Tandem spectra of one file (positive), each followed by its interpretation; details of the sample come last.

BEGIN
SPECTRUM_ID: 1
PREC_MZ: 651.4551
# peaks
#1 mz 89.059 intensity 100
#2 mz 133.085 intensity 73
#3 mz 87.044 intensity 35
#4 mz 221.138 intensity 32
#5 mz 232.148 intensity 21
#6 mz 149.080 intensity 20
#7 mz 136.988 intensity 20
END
Not annotated. The spectrum may be mixed. It comes off at 14 s. Collision energy 35.

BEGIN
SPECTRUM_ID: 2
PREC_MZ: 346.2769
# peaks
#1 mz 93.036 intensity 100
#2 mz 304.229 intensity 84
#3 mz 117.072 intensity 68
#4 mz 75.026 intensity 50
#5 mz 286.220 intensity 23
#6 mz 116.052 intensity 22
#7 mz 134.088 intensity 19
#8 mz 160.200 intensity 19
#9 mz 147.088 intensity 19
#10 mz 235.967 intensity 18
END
Neutral losses: C3H6 to 304.229. Candidate ion formulas, none certain: C19H40NO2S+ 0.13. It comes off at 15 s. Collision energy 35.

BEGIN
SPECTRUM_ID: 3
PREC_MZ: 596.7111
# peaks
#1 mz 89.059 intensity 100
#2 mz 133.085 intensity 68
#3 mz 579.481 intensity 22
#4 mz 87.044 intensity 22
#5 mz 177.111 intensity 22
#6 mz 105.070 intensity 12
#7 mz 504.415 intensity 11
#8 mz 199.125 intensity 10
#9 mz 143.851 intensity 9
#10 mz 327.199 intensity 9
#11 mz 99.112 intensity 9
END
No annotation. The spectrum may be mixed. It comes off at 16 s. Collision energy 35.

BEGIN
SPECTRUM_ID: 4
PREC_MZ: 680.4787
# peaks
#1 mz 495.265 intensity 100 [C30H40O4P+]
#2 mz 663.452 intensity 76 [C42H64O4P+ (NH3 lost)]
#3 mz 607.390 intensity 52 [C38H56O4P+ (C4H11N lost)]
#4 mz 439.203 intensity 51
#5 mz 551.327 intensity 37 [C34H48O4P+]
#6 mz 383.141 intensity 28
#7 mz 87.044 intensity 19
#8 mz 89.059 intensity 17
#9 mz 327.076 intensity 15 [C18H16O4P+]
#10 mz 133.085 intensity 15
#11 mz 613.836 intensity 9
#12 mz 358.153 intensity 9
#13 mz 317.954 intensity 9
#14 mz 220.195 intensity 9
END
Tentatively Tris(2,4-di-tert-butylphenyl)phosphate, CC(C)(C)c1ccc(OP(=O)(Oc2ccc(C(C)(C)C)cc2C(C)(C)C)Oc2ccc(C(C)(C)C)cc2C(C)(C)C)c(C(C)(C)C)c1 (C42H63O4P, [M+NH4]+). Likely class: Organic phosphoric acids and derivatives. (p = 0.51). It comes off at 17 s. Collision energy 35.
Chance of each structure for C42H63O4P [M+NH4]+: Tris(2,4-di-tert-butylphenyl)phosphate, CC(C)(C)c1ccc(OP(=O)(Oc2ccc(C(C)(C)C)cc2C(C)(C)C)Oc2ccc(C(C)(C)C)cc2C(C)(C)C)c(C(C)(C)C)c1 0.51; none of these 0.49

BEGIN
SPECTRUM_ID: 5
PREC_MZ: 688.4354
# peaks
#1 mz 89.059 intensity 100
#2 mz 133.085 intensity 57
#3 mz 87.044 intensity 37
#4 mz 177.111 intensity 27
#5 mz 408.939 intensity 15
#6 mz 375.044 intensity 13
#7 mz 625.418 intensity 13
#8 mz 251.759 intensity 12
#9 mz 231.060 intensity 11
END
Not annotated. The spectrum may be mixed. It comes off at 17 s. Collision energy 35.

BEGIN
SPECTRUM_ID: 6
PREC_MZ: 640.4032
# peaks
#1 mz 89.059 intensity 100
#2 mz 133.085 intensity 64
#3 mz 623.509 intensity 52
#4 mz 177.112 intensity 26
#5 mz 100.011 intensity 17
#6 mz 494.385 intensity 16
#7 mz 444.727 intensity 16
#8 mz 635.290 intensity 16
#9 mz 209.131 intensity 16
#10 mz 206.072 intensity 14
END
Unknown. The spectrum may be mixed. It comes off at 17 s. Collision energy 35.

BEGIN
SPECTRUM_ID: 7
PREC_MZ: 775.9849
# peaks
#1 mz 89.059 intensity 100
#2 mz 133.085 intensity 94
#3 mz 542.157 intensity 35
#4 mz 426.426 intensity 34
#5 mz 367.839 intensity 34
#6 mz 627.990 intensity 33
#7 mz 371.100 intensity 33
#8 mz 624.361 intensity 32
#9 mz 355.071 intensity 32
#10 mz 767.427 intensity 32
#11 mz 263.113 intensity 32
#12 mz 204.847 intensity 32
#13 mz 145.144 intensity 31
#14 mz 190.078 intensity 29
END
Unknown. The spectrum may be mixed. It comes off at 18 s. Collision energy 35.

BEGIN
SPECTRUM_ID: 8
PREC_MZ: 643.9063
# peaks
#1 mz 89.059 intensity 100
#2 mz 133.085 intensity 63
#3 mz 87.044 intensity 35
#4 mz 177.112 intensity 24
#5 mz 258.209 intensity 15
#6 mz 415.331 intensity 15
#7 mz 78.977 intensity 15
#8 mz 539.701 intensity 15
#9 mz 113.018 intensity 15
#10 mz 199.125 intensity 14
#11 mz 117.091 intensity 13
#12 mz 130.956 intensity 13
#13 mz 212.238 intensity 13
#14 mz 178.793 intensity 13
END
No confident match or formula. The spectrum may be mixed. It comes off at 21 s. Collision energy 35.

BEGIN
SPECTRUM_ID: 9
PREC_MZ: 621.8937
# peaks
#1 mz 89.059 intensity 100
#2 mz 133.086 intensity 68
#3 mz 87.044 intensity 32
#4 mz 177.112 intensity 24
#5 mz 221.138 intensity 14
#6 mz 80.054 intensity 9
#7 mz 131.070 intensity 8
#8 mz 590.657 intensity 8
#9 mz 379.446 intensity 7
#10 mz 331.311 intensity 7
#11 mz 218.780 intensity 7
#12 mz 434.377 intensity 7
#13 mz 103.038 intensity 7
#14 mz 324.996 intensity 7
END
Unknown. The spectrum may be mixed. It comes off at 21 s. Collision energy 35.

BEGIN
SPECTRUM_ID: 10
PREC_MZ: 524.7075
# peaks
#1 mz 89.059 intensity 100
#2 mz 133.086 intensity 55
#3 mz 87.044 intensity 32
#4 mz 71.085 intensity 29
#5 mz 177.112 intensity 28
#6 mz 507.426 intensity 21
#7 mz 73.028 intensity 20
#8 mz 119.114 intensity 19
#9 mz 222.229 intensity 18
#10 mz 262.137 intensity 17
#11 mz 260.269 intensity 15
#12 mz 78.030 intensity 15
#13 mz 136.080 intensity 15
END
No annotation. It comes off at 22 s. Collision energy 35.

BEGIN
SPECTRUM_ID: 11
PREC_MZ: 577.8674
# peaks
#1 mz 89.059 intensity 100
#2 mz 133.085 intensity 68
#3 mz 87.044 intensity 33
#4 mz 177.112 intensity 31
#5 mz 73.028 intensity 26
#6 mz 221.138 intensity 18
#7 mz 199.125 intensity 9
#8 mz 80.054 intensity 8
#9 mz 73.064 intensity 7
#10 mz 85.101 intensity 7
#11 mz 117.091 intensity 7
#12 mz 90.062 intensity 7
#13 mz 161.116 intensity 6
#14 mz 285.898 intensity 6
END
No annotation. The spectrum may be mixed. It comes off at 23 s. Collision energy 35.

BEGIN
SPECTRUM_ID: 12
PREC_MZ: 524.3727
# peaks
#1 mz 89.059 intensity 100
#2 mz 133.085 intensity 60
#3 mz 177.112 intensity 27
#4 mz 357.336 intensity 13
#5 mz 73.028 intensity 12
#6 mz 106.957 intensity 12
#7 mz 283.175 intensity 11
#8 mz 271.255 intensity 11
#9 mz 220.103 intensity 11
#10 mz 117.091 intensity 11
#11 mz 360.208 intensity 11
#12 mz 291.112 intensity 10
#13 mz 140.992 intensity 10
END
Not annotated. The spectrum may be mixed. It comes off at 23 s. Collision energy 35.

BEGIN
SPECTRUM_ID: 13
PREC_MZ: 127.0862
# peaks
#1 mz 85.076 intensity 100 [C4H9N2+ (C2H2O lost)]
#2 mz 121.010 intensity 9
#3 mz 101.888 intensity 8
#4 mz 109.028 intensity 7
#5 mz 106.888 intensity 7
END
Ion C6H11N2O+, likely [M+H]+ of C6H10N2O; structure open. (p = 0.88). It comes off at 24 s. Collision energy 35.

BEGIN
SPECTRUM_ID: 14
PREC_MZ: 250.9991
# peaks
#1 mz 59.049 intensity 100 [C3H7O+]
#2 mz 98.984 intensity 98
#3 mz 54.015 intensity 15
#4 mz 199.219 intensity 14
END
Tentatively Bis-(1-chloro-2-propyl) phosphate, CC(CCl)OP(=O)(O)OC(C)CCl (C6H13Cl2O4P, [M+H]+). A better scan would help confirm this. (p = 0.66) The spectrum may be mixed. It comes off at 25 s. Collision energy 35.
Chance of each structure for C6H13Cl2O4P [M+H]+: Bis-(1-chloro-2-propyl) phosphate, CC(CCl)OP(=O)(O)OC(C)CCl 0.66; none of these 0.34

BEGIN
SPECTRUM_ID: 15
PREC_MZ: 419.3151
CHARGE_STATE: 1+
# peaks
#1 mz 149.023 intensity 100 [C8H5O3+]
#2 mz 71.085 intensity 56 [C5H11+]
#3 mz 85.101 intensity 20 [C6H13+]
#4 mz 250.731 intensity 15
#5 mz 282.945 intensity 14
#6 mz 185.075 intensity 13
#7 mz 286.965 intensity 13
#8 mz 299.070 intensity 12
#9 mz 388.764 intensity 12
#10 mz 193.893 intensity 12
#11 mz 141.078 intensity 12
#12 mz 185.016 intensity 12
#13 mz 238.150 intensity 12
END
Ion C26H43O4+, likely [M+H]+ of C26H42O4; structure open. (p = 0.85). It comes off at 27 s. Collision energy 35.
Chance of each structure for C26H42O4 [M+H]+: Diisononyl phthalate, CC(C)CCCCCCOC(=O)c1ccccc1C(=O)OCCCCCCC(C)C 0.18; Octyl decyl phthalate, CCCCCCCCCCOC(=O)c1ccccc1C(=O)OCCCCCCCC 0.06; Maxacalcitol, C=C1C(=CC=C2CCCC3(C)C2CCC3C(C)OCCC(C)(C)O)CC(O)CC1O 0.06; Dinonyl phthalate, CCCCCCCCCOC(=O)c1ccccc1C(=O)OCCCCCCCCC 0.03; CC(C)CCCCCCCCCCCOC(=O)c1ccccc1C(=O)OCC(C)C 0.03; none of these 0.64

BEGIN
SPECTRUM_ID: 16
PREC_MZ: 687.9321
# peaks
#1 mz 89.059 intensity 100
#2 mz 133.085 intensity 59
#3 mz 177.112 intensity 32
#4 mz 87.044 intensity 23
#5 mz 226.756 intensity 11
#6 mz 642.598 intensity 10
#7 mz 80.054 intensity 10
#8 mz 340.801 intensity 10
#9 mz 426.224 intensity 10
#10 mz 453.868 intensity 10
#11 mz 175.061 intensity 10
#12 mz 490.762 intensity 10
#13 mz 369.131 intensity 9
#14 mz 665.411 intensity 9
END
Not annotated. The spectrum may be mixed. It comes off at 28 s. Collision energy 35.

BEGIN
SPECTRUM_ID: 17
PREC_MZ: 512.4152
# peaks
#1 mz 89.059 intensity 100 [C4H9O2+]
#2 mz 327.200 intensity 92 [C14H31O8+]
#3 mz 133.085 intensity 67 [C6H13O3+]
#4 mz 346.418 intensity 26
#5 mz 280.725 intensity 26
#6 mz 149.817 intensity 25
#7 mz 494.927 intensity 25
#8 mz 123.009 intensity 24
#9 mz 217.853 intensity 24
#10 mz 137.036 intensity 23
#11 mz 74.952 intensity 21
END
Tentatively Dodecylheptaglycol, CCCCCCCCCCCCOCCOCCOCCOCCOCCOCCOCCO or a related isomer (C26H54O8, [M+NH4]+). A better scan would help confirm this. (p = 0.58) The spectrum may be mixed. It comes off at 28 s. Collision energy 35.
Chance of each structure for C26H54O8 [M+NH4]+: Dodecylheptaglycol, CCCCCCCCCCCCOCCOCCOCCOCCOCCOCCOCCO 0.58; none of these 0.42

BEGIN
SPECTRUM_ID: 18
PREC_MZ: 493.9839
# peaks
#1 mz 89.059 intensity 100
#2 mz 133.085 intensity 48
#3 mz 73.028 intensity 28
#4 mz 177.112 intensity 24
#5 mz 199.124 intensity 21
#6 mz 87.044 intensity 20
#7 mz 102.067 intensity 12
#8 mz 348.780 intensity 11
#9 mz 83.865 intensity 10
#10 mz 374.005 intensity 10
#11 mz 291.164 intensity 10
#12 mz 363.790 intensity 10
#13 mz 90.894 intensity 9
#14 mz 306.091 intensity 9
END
No confident match or formula. The spectrum may be mixed. It comes off at 29 s. Collision energy 35.

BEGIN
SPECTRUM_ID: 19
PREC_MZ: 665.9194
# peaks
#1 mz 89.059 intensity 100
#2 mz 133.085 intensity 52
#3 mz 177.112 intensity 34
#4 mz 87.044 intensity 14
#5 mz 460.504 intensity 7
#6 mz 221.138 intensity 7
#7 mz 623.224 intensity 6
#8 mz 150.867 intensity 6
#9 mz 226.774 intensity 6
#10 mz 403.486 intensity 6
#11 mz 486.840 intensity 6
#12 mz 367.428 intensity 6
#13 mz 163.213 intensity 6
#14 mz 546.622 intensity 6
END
Unassigned. The spectrum may be mixed. It comes off at 32 s. Collision energy 35.

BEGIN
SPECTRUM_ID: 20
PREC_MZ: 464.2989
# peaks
#1 mz 89.060 intensity 100
#2 mz 447.405 intensity 46
#3 mz 133.086 intensity 46
#4 mz 73.028 intensity 20 [C3H5O2+]
#5 mz 177.112 intensity 18
#6 mz 71.085 intensity 17 [C5H11+]
#7 mz 461.391 intensity 16
#8 mz 319.869 intensity 15
#9 mz 111.113 intensity 15
#10 mz 123.127 intensity 14
#11 mz 294.305 intensity 14
#12 mz 162.839 intensity 13
#13 mz 90.983 intensity 13
#14 mz 107.891 intensity 13
END
Ion formula probably C26H42NO6+. A better scan would help confirm this. (p = 0.86) The spectrum may be mixed. It comes off at 34 s. Collision energy 35.

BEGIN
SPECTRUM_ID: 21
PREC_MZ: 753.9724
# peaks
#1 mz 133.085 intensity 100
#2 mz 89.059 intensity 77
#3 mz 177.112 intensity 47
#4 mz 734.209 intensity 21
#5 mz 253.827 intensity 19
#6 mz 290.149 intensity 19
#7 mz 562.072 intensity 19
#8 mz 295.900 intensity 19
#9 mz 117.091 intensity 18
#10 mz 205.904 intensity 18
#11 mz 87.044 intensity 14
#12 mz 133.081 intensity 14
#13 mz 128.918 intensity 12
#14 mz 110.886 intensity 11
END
No annotation. The spectrum may be mixed. It comes off at 35 s. Collision energy 35.

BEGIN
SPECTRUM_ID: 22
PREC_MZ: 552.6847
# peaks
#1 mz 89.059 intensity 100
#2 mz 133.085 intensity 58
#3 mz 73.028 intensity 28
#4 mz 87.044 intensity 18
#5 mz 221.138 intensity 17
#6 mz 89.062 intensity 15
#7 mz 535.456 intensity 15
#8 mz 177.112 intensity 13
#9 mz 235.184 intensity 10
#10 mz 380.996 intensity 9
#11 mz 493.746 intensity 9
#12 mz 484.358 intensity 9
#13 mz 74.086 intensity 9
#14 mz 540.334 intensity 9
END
No confident match or formula. The spectrum may be mixed. It comes off at 37 s. Collision energy 35.

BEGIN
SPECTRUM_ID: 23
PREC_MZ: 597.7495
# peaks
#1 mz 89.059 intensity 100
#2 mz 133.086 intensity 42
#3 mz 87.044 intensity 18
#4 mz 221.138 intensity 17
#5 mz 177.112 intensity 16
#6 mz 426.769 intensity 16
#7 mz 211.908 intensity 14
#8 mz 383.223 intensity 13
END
Unassigned. It comes off at 38 s. Collision energy 35.

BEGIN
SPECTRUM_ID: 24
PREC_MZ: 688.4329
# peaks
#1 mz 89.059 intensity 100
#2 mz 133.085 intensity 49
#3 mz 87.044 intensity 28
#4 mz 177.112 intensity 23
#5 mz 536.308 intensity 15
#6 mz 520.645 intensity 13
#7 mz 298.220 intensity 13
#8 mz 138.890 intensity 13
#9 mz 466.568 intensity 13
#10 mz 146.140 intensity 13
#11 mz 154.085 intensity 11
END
No annotation. The spectrum may be mixed. It comes off at 39 s. Collision energy 35.

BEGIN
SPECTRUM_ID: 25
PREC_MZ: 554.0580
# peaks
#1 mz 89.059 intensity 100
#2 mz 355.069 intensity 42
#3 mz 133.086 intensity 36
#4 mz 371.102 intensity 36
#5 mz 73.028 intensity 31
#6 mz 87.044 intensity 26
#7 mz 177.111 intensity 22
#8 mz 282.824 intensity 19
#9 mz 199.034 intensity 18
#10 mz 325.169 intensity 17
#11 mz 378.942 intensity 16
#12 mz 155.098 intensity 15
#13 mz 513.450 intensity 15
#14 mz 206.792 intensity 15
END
Not annotated. The spectrum may be mixed. It comes off at 39 s. Collision energy 35.

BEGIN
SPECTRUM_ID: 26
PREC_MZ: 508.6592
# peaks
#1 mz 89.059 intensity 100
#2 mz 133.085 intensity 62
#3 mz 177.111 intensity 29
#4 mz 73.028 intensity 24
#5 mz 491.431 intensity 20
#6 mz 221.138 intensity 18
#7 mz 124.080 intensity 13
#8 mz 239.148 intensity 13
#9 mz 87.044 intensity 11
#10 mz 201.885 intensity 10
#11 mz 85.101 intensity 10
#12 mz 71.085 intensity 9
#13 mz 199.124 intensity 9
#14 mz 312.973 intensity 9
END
Unknown. The spectrum may be mixed. It comes off at 41 s. Collision energy 35.

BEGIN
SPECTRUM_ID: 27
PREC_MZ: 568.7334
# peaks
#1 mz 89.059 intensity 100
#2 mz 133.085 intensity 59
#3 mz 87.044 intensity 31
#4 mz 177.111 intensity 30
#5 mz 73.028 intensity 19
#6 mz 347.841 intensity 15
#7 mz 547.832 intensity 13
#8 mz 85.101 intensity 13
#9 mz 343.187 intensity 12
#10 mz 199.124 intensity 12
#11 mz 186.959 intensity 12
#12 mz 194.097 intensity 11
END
Unassigned. The spectrum may be mixed. It comes off at 41 s. Collision energy 35.

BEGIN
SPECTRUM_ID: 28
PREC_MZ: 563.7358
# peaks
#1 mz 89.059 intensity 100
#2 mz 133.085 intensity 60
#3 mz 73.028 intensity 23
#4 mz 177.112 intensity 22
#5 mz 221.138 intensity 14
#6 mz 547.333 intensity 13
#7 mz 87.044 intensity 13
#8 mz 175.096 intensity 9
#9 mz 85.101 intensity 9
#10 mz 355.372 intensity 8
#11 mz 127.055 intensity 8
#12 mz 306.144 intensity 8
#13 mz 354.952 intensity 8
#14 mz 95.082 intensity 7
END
Not annotated. The spectrum may be mixed. It comes off at 42 s. Collision energy 35.

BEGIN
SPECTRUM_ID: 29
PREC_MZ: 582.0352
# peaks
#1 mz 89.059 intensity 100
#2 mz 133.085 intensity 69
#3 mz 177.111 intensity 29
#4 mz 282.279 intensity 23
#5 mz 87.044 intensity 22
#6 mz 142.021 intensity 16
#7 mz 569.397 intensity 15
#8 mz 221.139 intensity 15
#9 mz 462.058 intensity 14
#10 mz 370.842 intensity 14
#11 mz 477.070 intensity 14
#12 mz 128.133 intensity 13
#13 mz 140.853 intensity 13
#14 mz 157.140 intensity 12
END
Unknown. The spectrum may be mixed. It comes off at 43 s. Collision energy 35.

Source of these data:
Organism or sample type: Homo sapiens
Instrument: Obitrap ID-X Tribrid
Study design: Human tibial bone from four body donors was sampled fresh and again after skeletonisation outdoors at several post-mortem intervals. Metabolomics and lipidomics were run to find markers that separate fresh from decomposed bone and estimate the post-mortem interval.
Clinical group: deceased body donor
Decomposition stage: Fresh
Material: tibial bone
Time: 2-10 days (fresh, pre-placement)
Method: HILIC, positive ESI, metabolomics
Data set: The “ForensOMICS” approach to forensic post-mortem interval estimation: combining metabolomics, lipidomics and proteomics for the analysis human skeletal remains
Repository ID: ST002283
